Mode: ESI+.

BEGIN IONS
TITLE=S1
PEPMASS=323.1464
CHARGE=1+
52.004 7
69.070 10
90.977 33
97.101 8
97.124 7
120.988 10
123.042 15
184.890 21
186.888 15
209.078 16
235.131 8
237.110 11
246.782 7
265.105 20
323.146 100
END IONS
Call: C15H24NaO6+; most likely C15H24O6 as [M+Na]+. No structure assigned. tR 7.3 min.

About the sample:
Run details: blank injection
Repository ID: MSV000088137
